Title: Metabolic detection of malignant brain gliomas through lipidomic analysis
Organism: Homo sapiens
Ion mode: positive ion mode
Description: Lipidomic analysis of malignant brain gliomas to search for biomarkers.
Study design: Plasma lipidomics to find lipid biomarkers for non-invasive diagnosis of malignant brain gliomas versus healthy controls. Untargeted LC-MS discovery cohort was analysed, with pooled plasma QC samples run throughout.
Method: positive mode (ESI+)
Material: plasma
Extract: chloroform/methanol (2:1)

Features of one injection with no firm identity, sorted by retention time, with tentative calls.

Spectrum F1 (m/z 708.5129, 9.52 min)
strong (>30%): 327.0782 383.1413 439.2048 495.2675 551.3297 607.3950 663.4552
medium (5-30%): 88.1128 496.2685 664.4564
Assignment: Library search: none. No formula scored well. Fragments with one fitting formula: 88.1128 C5H14N+.

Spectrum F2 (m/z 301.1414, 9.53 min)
strong (>30%): 301.1421 [C14H17N6O2+ (precursor)]
medium (5-30%): 106.0657 [C7H8N+]
weak (<5%): 57.0540 59.0612 [C2H7N2+] 88.1129 105.9673 138.8666
Assignment: Best ion formula, uncertain: C14H17N6O2+.

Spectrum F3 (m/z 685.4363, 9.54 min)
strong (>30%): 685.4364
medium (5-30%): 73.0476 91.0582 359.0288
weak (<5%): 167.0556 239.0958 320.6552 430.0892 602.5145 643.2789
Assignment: Likely siloxane background ion. This scan alone may not settle the call.

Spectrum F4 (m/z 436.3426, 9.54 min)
strong (>30%): 149.0236 [C8H5O3+]
medium (5-30%): 57.0708 [C4H9+] 71.0864 [C5H11+] 88.1129 92.0906 167.0345 [C8H7O4+]
Assignment: Likely formula C26H42O4 ([M+NH4]+, ion C26H46NO4+).
Chance of each structure for C26H42O4 [M+NH4]+: Dinonyl phthalate, CCCCCCCCCOC(=O)c1ccccc1C(=O)OCCCCCCCCC: 11%; Octyl decyl phthalate, CCCCCCCCCCOC(=O)c1ccccc1C(=O)OCCCCCCCC: 5%; 1-O-heptyl 2-O-undecyl benzene-1,2-dicarboxylate, CCCCCCCCCCCOC(=O)c1ccccc1C(=O)OCCCCCCC: 4%; bis(2-ethylheptyl) benzene-1,2-dicarboxylate, CCCCCC(CC)COC(=O)c1ccccc1C(=O)OCC(CC)CCCCC: 3%; something else: 77%

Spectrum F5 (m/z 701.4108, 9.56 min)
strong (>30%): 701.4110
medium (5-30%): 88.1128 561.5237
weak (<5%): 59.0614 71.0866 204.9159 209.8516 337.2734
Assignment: Composition C42H63KO4P+; not identified further. This ion alone may not settle the call.

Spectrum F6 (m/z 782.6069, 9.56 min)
strong (>30%): 184.0739 [C5H15NO4P+]
medium (5-30%): 86.0972 [C5H12N+] 125.0003 [C2H6O4P+] 782.6049 [C45H85NO7P+ (precursor)]
Assignment: Best ion formula, uncertain: C45H85NO7P+.

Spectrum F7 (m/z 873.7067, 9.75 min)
strong (>30%): 184.0738 [C5H15NO4P+]
medium (5-30%): 86.0972 [C5H12N+] 125.0002 [C2H6O4P+] 786.6019 [C44H85NO8P+ (loss of C5H13N)]
Assignment: Likely formula C49H94NO8P ([M+NH4]+, ion C49H98N2O8P+).

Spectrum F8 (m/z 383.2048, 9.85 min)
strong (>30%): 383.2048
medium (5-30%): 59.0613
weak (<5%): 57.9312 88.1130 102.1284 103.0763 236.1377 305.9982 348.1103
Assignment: Best ion formula, uncertain: C18H32NaO7+. This scan alone may not settle the call.

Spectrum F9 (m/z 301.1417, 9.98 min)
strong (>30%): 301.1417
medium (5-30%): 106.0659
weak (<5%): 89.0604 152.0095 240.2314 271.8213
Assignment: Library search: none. No formula scored well. Fragments with one fitting formula: 106.0659 C7H8N+, 89.0604 C4H9O2+.

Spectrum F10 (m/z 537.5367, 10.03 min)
strong (>30%): 282.2796 [C18H36NO+]
medium (5-30%): 281.2953 283.2827 299.3077 [C18H39N2O+] 537.5368 [C34H69N2O2+ (precursor)]
Assignment: Tentatively N-[2-(hexadecanoylamino)ethyl]hexadecanamide, CCCCCCCCCCCCCCCC(=O)NCCNC(=O)CCCCCCCCCCCCCCC or a related isomer (C34H68N2O2, [M+H]+).
Chance of each structure for C34H68N2O2 [M+H]+: N-[2-(hexadecanoylamino)ethyl]hexadecanamide, CCCCCCCCCCCCCCCC(=O)NCCNC(=O)CCCCCCCCCCCCCCC: 68%; something else: 32%

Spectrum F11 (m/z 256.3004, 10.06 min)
strong (>30%): 256.3003 [C17H38N+ (precursor)]
medium (5-30%): 60.0817 [C3H10N+]
weak (<5%): 57.0708 [C4H9+] 59.0613 85.1023 [C6H13+] 89.0611 92.0911 120.9396 155.9737 237.7426
Assignment: Likely formula C17H38N ([M]+, ion C17H38N+).
Chance of each structure for C17H38N [M]+: Trimethyltetradecylammonium, CCCCCCCCCCCCCC[N+](C)(C)C: 30%; something else: 70%

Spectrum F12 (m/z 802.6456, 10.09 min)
strong (>30%): 184.0740 [C5H15NO4P+]
medium (5-30%): 86.0973 [C5H12N+] 125.0005 [C2H6O4P+] 744.5919 [C42H83NO7P+ (loss of C2H6N2)]
Assignment: A weak lead: SM 39:3;O3, C44H85N2O7P, [M+NH4]+.

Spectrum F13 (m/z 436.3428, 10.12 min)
strong (>30%): 149.0238 [C8H5O3+]
medium (5-30%): 71.0864 [C5H11+] 88.1128 167.0343 [C8H7O4+]
weak (<5%): 371.1904
Assignment: Likely formula C26H42O4 ([M+NH4]+, ion C26H46NO4+).
Chance of each structure for C26H42O4 [M+NH4]+: Dinonyl phthalate, CCCCCCCCCOC(=O)c1ccccc1C(=O)OCCCCCCCCC: 11%; Octyl decyl phthalate, CCCCCCCCCCOC(=O)c1ccccc1C(=O)OCCCCCCCC: 5%; 1-O-heptyl 2-O-undecyl benzene-1,2-dicarboxylate, CCCCCCCCCCCOC(=O)c1ccccc1C(=O)OCCCCCCC: 4%; bis(2-ethylheptyl) benzene-1,2-dicarboxylate, CCCCCC(CC)COC(=O)c1ccccc1C(=O)OCC(CC)CCCCC: 3%; something else: 77%

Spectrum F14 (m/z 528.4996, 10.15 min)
strong (>30%): 57.0708 [C4H9+] 71.0864 [C5H11+] 85.1020 [C6H13+] 101.0603 [C5H9O2+] 111.0446 [C6H7O2+] 129.0546 [C6H9O3+] 147.0654 [C6H11O4+] 311.2578
medium (5-30%): 59.0613 329.2676
Assignment: Likely formula C32H62O4 ([M+NH4]+, ion C32H66NO4+).
Chance of each structure for C32H62O4 [M+NH4]+: bis(11-methyldodecyl) hexanedioate, CC(C)CCCCCCCCCCOC(=O)CCCCC(=O)OCCCCCCCCCCC(C)C: 16%; ditridecyl hexanedioate, CCCCCCCCCCCCCOC(=O)CCCCC(=O)OCCCCCCCCCCCCC: 12%; something else: 72%

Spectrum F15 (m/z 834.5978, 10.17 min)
strong (>30%): 86.0972 [C5H12N+] 146.9821 [C2H5NaO4P+] 834.5999 [C46H86NNaO8P+ (precursor)]
medium (5-30%): 67.0550 [C5H7+] 71.0738 81.0707 [C6H9+] 95.0862 [C7H11+] 184.0739 651.5344 775.5248
Assignment: Likely formula C46H86NO8P ([M+Na]+, ion C46H86NNaO8P+). Likely class: Glycerophospholipids.

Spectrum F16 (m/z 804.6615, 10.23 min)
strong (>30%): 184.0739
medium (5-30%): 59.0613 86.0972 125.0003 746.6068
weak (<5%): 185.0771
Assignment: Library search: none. No formula scored well. Fragments with one fitting formula: 86.0972 C5H12N+, 59.0613 C2H7N2+.

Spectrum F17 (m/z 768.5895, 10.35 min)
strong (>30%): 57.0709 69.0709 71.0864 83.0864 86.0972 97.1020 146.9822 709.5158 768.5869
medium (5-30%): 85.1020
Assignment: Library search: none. No formula scored well. Fragments with one fitting formula: 97.1020 C7H13+, 86.0972 C5H12N+, 85.1020 C6H13+, 83.0864 C6H11+, 71.0864 C5H11+, 69.0709 C5H9+, 57.0709 C4H9+.

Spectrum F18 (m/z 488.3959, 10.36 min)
strong (>30%): 57.0708 [C4H9+] 127.1121 [C8H15O+] 327.2538 [C19H35O4+]
medium (5-30%): 92.0909 109.1019 [C8H13+] 328.2580
Assignment: Best ion formula, uncertain: C27H54NO6+.

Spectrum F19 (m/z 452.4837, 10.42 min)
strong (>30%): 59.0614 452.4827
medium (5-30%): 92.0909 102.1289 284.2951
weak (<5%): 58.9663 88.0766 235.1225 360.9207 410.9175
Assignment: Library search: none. No formula scored well. Fragments with one fitting formula: 102.1289 C6H16N+, 88.0766 C4H10NO+, 59.0614 C2H7N2+.

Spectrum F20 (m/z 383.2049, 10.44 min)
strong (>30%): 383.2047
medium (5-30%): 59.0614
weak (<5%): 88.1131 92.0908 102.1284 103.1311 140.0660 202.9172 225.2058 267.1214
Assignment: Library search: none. No formula scored well. Fragments with one fitting formula: 102.1284 C6H16N+, 88.1131 C5H14N+, 59.0614 C2H7N2+.

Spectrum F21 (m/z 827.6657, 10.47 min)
strong (>30%): 184.0739
medium (5-30%): 86.0972 [C5H12N+] 125.0003
Assignment: Best ion formula, uncertain: C45H93N2NaO7P+. This ion alone may not settle the call.

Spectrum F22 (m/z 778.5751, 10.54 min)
strong (>30%): 67.0551 [C5H7+] 79.0551 [C6H7+] 81.0707 [C6H9+] 91.0550 [C7H7+] 93.0706 [C7H9+] 387.2902 [C25H39O3+] 392.2937 [C20H43NO4P+]
medium (5-30%): 95.0862 [C7H11+] 105.0705 [C8H9+] 361.2747 [C23H37O3+]
Assignment: A weak lead: PE O-40:6, C45H80NO7P, [M+H]+.

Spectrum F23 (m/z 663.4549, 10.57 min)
strong (>30%): 327.0794 [C18H16O4P+] 383.1420 [C22H24O4P+] 439.2032 495.2675 [C30H40O4P+] 551.3304 [C34H48O4P+] 607.3922 [C38H56O4P+ (loss of C4H8)] 663.4557 [C42H64O4P+ (precursor)]
medium (5-30%): 57.0708 [C4H9+] 99.9574 453.6539
Assignment: Likely Tris(2,4-di-tert-butylphenyl)phosphate, CC(C)(C)c1ccc(OP(=O)(Oc2ccc(C(C)(C)C)cc2C(C)(C)C)Oc2ccc(C(C)(C)C)cc2C(C)(C)C)c(C(C)(C)C)c1 or a close isomer (C42H63O4P, [M+H]+). Likely class: Organic phosphoric acids and derivatives.
Chance of each structure for C42H63O4P [M+H]+: Tris(2,4-di-tert-butylphenyl)phosphate, CC(C)(C)c1ccc(OP(=O)(Oc2ccc(C(C)(C)C)cc2C(C)(C)C)Oc2ccc(C(C)(C)C)cc2C(C)(C)C)c(C(C)(C)C)c1: 36%; tris(3,5-ditert-butylphenyl) phosphate, CC(C)(C)c1cc(OP(=O)(Oc2cc(C(C)(C)C)cc(C(C)(C)C)c2)Oc2cc(C(C)(C)C)cc(C(C)(C)C)c2)cc(C(C)(C)C)c1: 5%; tris[2-(2,4,4-trimethylpentan-2-yl)phenyl] phosphate, CC(C)(C)CC(C)(C)c1ccccc1OP(=O)(Oc1ccccc1C(C)(C)CC(C)(C)C)Oc1ccccc1C(C)(C)CC(C)(C)C: 5%; something else: 54%

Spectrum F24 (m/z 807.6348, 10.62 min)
strong (>30%): 86.0972 [C5H12N+] 146.9822 [C2H5NaO4P+] 624.5703 [C40H75NNaO2+] 748.5624 [C42H80NNaO6P+ (loss of C3H9N)] 807.6369 [C45H89N2NaO6P+ (precursor)]
medium (5-30%): 71.0738 184.0738 584.5810 [C40H74NO+] 625.5734 749.5618 [C41H79N2NaO6P+ (loss of C4H10)]
Assignment: A weak lead: SM 40:2;O2, C45H89N2O6P, [M+Na]+.

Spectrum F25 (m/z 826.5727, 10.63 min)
strong (>30%): 86.0972 [C5H12N+] 184.0739
medium (5-30%): 125.0002 162.9562 [C2H5KO4P+] 185.0774 767.4984 826.5652
Assignment: Likely the lipid PC 36:1 (C44H86NO8P, [M+K]+). This ion alone may not settle the call.

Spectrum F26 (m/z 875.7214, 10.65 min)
strong (>30%): 184.0739 [C5H15NO4P+]
medium (5-30%): 86.0972 [C5H12N+] 125.0003 [C2H6O4P+] 788.6180 [C44H87NO8P+ (loss of C5H13N)]
Assignment: Likely formula C49H96NO8P ([M+NH4]+, ion C49H100N2O8P+).

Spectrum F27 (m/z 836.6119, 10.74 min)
strong (>30%): 86.0973 [C5H12N+] 146.9822 [C2H5NaO4P+] 184.0740 836.6158 [C46H88NNaO8P+ (precursor)]
medium (5-30%): 67.0551 [C5H7+] 81.0708 [C6H9+] 95.0863 [C7H11+] 125.0002 653.5477 777.5418 [C43H79NaO8P+ (loss of C3H9N)]
Assignment: Best ion formula, uncertain: C46H88NNaO8P+. This scan alone may not settle the call.

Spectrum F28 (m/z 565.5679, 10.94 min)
strong (>30%): 282.2795 [C18H36NO+] 310.3110 [C20H40NO+] 565.5684 [C36H73N2O2+ (precursor)]
medium (5-30%): 281.2957 [C18H37N2+] 283.2834 299.3062 [C18H39N2O+] 309.3269 [C20H41N2+] 311.3141 327.3376 [C20H43N2O+]
Assignment: Likely N-[2-(hexadecanoylamino)ethyl]octadecanamide, CCCCCCCCCCCCCCCCCC(=O)NCCNC(=O)CCCCCCCCCCCCCCC or a close isomer (C36H72N2O2, [M+H]+). Likely class: Fatty Acyls.
Chance of each structure for C36H72N2O2 [M+H]+: N-[2-(hexadecanoylamino)ethyl]octadecanamide, CCCCCCCCCCCCCCCCCC(=O)NCCNC(=O)CCCCCCCCCCCCCCC: 73%; something else: 27%

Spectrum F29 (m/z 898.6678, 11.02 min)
strong (>30%): 67.0551 [C5H7+] 81.0706 [C6H9+] 86.0971 [C5H12N+] 95.0863 [C7H11+] 146.9820 [C2H5NaO4P+] 839.5907 898.6718 [C52H94NNaO7P+ (precursor)]
medium (5-30%): 69.0707 [C5H9+] 83.0862 [C6H11+] 109.1020 [C8H13+]
Assignment: Likely the lipid PC O-44:6 (C52H94NO7P, [M+Na]+). This ion alone may not settle the call.

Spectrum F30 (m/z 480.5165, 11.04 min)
strong (>30%): 88.1129 [C5H14N+] 480.5151 [C32H66NO+ (precursor)]
medium (5-30%): 89.1162 256.2648 [C16H34NO+]
weak (<5%): 88.0764 [C4H10NO+] 284.2958 [C18H38NO+]
Assignment: Best ion formula, uncertain: C32H66NO+. This scan alone may not settle the call.
Chance of each structure for C32H65NO [M+H]+: CCCCCCCCCCCCCCCCCCCCCCCCCCC(=O)NCCCCC (in silico): 7%; N-hexadecylhexadecanamide, CCCCCCCCCCCCCCCCNC(=O)CCCCCCCCCCCCCCC: 6%; N-tetradecyloctadecanamide, CCCCCCCCCCCCCCCCCC(=O)NCCCCCCCCCCCCCC: 5%; something else: 82%
